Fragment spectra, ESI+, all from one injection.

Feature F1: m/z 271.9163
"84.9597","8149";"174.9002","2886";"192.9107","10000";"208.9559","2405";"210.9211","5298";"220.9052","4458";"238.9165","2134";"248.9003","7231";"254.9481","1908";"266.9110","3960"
Reads as inorganic or metal-containing ion. Estimated probability 0.80. Elutes at 8.1 min.

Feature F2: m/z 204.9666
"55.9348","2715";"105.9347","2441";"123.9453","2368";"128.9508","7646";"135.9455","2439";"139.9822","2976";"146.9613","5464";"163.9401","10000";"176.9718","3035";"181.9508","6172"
Reads as inorganic or metal-containing ion. Estimated probability 0.80. Elutes at 8.1 min.

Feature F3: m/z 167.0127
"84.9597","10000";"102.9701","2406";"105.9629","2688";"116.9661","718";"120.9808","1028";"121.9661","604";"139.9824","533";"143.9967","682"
Reads as inorganic or metal-containing ion. Estimated probability 0.80. Elutes at 8.1 min.

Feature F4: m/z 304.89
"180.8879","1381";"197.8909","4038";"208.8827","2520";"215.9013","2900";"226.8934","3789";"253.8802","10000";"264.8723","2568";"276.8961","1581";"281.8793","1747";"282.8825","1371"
Reads as inorganic or metal-containing ion. Estimated probability 0.80. Elutes at 8.1 min.

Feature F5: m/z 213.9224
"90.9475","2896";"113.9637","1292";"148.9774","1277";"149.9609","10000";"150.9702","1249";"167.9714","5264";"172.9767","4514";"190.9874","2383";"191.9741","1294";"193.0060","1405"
Reads as inorganic or metal-containing ion. Estimated probability 0.80. Elutes at 8.1 min.

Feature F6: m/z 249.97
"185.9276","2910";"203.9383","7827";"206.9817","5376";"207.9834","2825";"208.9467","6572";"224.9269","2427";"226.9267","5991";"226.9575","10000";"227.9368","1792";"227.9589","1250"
Reads as inorganic or metal-containing ion. Estimated probability 0.80. Elutes at 8.1 min.

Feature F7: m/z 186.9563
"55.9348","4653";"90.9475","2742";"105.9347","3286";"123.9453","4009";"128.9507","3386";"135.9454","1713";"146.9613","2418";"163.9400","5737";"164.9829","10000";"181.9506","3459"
Reads as inorganic or metal-containing ion. Estimated probability 0.80. Elutes at 8.2 min.

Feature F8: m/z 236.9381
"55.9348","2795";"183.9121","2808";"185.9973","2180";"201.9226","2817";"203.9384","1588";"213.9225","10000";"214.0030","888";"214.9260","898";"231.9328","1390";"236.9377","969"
Reads as inorganic or metal-containing ion. Estimated probability 0.80. Elutes at 8.2 min.

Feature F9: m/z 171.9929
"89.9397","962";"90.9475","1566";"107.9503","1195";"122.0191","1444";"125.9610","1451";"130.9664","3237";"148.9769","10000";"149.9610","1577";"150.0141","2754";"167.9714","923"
Reads as inorganic or metal-containing ion. A better scan would help confirm this. Estimated probability 0.78. Elutes at 8.2 min.

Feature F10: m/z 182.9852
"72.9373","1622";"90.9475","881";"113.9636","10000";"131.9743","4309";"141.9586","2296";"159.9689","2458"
Reads as inorganic or metal-containing ion. Estimated probability 0.80. Elutes at 8.2 min.

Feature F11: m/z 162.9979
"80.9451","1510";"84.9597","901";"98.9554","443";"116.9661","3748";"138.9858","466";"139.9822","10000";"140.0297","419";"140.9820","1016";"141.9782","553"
Reads as inorganic or metal-containing ion. Estimated probability 0.80. Elutes at 8.2 min.

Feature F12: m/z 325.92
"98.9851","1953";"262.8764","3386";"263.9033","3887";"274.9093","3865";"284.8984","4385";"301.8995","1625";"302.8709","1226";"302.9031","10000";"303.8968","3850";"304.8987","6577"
Reads as inorganic or metal-containing ion. Estimated probability 0.80. Elutes at 8.3 min.

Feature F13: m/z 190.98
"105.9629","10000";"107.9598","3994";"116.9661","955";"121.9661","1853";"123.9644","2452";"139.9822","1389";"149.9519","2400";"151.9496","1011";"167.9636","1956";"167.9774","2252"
Reads as inorganic or metal-containing ion. Estimated probability 0.80. Elutes at 8.3 min.

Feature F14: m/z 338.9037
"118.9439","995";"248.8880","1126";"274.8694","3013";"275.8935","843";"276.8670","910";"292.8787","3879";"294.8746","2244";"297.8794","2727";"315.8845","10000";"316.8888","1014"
Reads as inorganic or metal-containing ion. Estimated probability 0.80. Elutes at 8.3 min.

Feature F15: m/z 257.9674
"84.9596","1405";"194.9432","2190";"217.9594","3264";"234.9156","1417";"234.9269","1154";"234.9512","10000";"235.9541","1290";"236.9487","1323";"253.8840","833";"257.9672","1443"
Reads as inorganic or metal-containing ion. Estimated probability 0.80. Elutes at 8.3 min.

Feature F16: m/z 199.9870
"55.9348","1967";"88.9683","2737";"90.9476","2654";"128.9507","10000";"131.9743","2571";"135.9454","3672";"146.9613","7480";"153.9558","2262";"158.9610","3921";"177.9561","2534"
Reads as inorganic or metal-containing ion. Estimated probability 0.80. Elutes at 8.3 min.

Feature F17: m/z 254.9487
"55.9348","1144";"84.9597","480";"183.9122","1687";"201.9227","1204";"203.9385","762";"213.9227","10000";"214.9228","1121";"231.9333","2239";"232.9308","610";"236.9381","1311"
Reads as inorganic or metal-containing ion. Estimated probability 0.80. Elutes at 8.3 min.

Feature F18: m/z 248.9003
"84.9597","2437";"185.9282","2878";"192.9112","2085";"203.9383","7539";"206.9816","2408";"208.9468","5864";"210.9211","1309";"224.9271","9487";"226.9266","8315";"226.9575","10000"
Reads as inorganic or metal-containing ion. Estimated probability 0.80. Elutes at 8.3 min.

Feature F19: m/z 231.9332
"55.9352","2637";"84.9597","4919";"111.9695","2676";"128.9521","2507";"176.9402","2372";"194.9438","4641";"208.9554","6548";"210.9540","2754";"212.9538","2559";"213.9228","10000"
Reads as inorganic or metal-containing ion. A better scan would help confirm this. Estimated probability 0.78. Elutes at 8.4 min.

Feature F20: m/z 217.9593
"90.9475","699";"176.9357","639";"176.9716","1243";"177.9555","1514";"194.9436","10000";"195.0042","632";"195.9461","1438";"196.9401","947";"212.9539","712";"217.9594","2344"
Reads as inorganic or metal-containing ion. Estimated probability 0.80. Elutes at 8.4 min.

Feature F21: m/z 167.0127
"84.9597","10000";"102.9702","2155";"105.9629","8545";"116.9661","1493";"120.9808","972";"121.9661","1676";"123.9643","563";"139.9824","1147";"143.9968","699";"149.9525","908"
Reads as inorganic or metal-containing ion. Estimated probability 0.80. Elutes at 8.5 min.

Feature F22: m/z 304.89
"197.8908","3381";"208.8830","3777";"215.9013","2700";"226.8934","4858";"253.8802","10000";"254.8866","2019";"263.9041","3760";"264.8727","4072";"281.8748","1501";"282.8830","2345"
Reads as inorganic or metal-containing ion. Estimated probability 0.80. Elutes at 8.5 min.

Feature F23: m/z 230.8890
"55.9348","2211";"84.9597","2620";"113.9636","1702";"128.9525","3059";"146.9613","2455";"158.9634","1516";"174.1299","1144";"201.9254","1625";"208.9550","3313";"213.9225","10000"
Reads as inorganic or metal-containing ion. Estimated probability 0.80. Elutes at 8.5 min.

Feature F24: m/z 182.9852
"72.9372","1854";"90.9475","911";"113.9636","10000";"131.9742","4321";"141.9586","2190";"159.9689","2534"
Reads as inorganic or metal-containing ion. Estimated probability 0.80. Elutes at 8.5 min.

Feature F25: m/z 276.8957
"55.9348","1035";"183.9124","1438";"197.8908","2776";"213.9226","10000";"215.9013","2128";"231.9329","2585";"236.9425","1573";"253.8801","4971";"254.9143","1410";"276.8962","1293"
Reads as inorganic or metal-containing ion. Estimated probability 0.80. Elutes at 8.5 min.

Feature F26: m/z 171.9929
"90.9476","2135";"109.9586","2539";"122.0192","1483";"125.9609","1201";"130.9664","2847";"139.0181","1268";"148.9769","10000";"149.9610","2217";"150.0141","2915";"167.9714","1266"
Reads as inorganic or metal-containing ion. A better scan would help confirm this. Estimated probability 0.78. Elutes at 8.5 min.

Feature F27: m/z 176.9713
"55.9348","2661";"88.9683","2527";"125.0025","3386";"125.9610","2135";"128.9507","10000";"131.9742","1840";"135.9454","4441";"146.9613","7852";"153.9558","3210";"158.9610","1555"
Reads as inorganic or metal-containing ion. Estimated probability 0.80. Elutes at 8.5 min.

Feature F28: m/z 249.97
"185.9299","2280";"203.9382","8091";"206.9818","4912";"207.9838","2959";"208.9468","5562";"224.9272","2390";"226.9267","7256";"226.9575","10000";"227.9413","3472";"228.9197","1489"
Reads as inorganic or metal-containing ion. Estimated probability 0.80. Elutes at 8.6 min.

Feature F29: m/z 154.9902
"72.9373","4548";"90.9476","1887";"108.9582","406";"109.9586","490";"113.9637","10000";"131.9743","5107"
Reads as inorganic or metal-containing ion. Estimated probability 0.80. Elutes at 8.6 min.

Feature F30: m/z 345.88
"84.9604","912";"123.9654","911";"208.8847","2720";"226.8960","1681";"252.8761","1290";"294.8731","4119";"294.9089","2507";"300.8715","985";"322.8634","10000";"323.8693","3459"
Reads as inorganic or metal-containing ion. Estimated probability 0.80. Elutes at 8.6 min.

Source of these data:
Mass spectrometer: Q Exactive
Preparation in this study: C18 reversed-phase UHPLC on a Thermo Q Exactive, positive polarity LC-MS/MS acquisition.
Method: C18 RP-UHPLC, positive mode, Q Exactive
Run type: pooled QC
Study: ONR HumanStudy
Repository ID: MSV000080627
